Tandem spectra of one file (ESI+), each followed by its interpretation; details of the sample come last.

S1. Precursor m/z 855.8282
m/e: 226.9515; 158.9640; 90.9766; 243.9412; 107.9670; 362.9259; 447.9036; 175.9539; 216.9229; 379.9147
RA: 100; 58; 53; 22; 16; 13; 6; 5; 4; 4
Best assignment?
Likely salt cluster ion: C11H11NO25Na13+. tR 5.8 min.

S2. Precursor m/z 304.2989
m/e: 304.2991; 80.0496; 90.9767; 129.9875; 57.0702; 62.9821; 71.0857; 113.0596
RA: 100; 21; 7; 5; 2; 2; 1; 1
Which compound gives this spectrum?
Likely Cetylpyridinium, CCCCCCCCCCCCCCCC[n+]1ccccc1 or a close isomer (C21H38N, [M]+). tR 5.7 min.
Chance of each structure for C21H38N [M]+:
Cetylpyridinium, CCCCCCCCCCCCCCCC[n+]1ccccc1, p=0.45
other, p=0.55
Assigned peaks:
m/z 57.0702 C4H9+
m/z 71.0857 C5H11+
m/z 80.0496 C5H6N+
m/z 304.2991 C21H38N+ precursor

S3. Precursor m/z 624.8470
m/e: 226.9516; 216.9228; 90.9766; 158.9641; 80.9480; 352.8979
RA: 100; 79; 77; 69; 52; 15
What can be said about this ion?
Reads as inorganic or metal-containing ion. tR 5.8 min.

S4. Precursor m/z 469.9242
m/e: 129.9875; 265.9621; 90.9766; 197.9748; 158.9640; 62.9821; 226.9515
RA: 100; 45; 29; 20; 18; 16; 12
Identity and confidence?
Reads as inorganic or metal-containing ion. tR 5.6 min.

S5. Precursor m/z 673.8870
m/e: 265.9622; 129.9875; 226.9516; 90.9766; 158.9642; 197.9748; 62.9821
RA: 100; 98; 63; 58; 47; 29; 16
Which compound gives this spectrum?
Reads as inorganic or metal-containing ion. tR 5.7 min.

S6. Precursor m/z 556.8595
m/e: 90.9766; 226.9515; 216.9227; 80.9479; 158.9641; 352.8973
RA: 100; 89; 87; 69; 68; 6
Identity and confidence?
Reads as inorganic or metal-containing ion. tR 5.8 min.

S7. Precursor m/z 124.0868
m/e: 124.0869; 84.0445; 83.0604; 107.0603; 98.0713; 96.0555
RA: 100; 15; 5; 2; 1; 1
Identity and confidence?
Composition C6H10N3+; not identified further. tR 5.8 min.

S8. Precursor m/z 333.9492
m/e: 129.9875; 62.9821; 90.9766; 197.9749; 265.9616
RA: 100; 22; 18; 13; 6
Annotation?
Reads as inorganic or metal-containing ion. tR 5.6 min.

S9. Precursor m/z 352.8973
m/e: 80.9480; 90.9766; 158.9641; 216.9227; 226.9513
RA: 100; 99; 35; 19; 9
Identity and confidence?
Reads as inorganic or metal-containing ion. tR 5.8 min.

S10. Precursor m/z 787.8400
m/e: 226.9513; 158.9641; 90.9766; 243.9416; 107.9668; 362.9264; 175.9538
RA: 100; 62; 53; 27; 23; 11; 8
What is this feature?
Likely salt cluster ion: C10H10NO23Na12+. tR 5.8 min.

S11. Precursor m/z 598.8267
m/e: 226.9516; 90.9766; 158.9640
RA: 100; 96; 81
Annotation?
Reads as inorganic or metal-containing ion. tR 5.7 min.

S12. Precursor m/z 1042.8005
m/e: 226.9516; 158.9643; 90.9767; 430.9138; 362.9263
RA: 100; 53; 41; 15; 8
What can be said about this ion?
Likely salt cluster ion: C15H11O26F6Na14+. tR 5.6 min.

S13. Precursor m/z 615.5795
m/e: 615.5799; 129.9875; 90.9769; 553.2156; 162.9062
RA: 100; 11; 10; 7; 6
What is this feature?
Composition C38H76N2NaO2+; not identified further. This ion alone may not settle the call. tR 5.6 min.

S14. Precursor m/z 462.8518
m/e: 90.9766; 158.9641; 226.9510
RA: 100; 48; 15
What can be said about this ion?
Likely salt cluster ion: C4H8O10Cl2Na6K+. tR 5.7 min.

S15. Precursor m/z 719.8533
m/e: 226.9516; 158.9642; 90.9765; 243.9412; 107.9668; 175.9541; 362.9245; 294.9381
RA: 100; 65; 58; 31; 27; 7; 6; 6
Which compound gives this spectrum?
Likely salt cluster ion: C9H9NO21Na11+. tR 5.7 min.

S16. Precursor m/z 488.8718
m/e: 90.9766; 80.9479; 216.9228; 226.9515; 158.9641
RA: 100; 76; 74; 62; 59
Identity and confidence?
Reads as inorganic or metal-containing ion. tR 5.8 min.

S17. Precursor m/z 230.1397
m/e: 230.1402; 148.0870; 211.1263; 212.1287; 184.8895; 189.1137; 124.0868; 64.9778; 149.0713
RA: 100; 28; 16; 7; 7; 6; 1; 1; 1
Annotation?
C12H16N5+; most likely C12H15N5 as [M+H]+. No structure assigned. This scan alone may not settle the call. tR 5.7 min.
Chance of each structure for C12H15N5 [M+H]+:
Cc1cc(Nc2nc(C)cc(C)n2)nc(C)n1 (in silico), p=0.05
Cc1cc(C)nc(Nc2nc(C)cc(C)n2)n1, p=0.05
Cc1cc(Nc2cc(C)nc(C)n2)nc(C)n1, p=0.04
other, p=0.86
Assigned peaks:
m/z 124.0868 C6H10N3+
m/z 148.0870 C8H10N3+
m/z 189.1137 C10H13N4+
m/z 230.1402 C12H16N5+ precursor

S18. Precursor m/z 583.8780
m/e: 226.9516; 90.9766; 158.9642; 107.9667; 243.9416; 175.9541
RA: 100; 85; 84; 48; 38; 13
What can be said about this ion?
Reads as inorganic or metal-containing ion. tR 5.7 min.

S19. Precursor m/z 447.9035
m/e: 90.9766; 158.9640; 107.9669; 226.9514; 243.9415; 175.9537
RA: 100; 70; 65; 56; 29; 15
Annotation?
Reads as inorganic or metal-containing ion. tR 5.7 min.

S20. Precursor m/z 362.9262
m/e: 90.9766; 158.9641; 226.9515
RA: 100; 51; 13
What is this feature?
Likely salt cluster ion: C5H5O10Na6+. tR 5.7 min.

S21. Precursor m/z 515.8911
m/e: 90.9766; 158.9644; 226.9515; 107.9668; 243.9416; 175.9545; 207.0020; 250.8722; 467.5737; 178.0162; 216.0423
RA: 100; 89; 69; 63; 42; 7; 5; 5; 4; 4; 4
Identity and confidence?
Reads as inorganic or metal-containing ion. tR 5.7 min.

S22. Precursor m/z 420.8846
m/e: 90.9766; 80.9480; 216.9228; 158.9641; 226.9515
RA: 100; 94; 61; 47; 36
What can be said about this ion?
Reads as inorganic or metal-containing ion. tR 5.8 min.

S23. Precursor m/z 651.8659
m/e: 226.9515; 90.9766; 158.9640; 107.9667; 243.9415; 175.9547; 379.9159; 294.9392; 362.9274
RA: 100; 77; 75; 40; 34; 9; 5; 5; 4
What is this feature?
Reads as inorganic or metal-containing ion. tR 5.7 min.

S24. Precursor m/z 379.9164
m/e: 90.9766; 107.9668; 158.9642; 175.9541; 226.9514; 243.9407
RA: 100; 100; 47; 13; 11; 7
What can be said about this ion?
Reads as inorganic or metal-containing ion. tR 5.7 min.

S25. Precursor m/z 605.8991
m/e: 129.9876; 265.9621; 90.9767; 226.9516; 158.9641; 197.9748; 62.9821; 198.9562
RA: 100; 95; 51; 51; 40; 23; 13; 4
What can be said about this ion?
Reads as inorganic or metal-containing ion. tR 5.7 min.

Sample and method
Instrument: Q Exactive
Method: C18 RP UHPLC positive, Q Exactive
Run type: blank
Project: Neurogerm Core buffer-stored samples.
Accession: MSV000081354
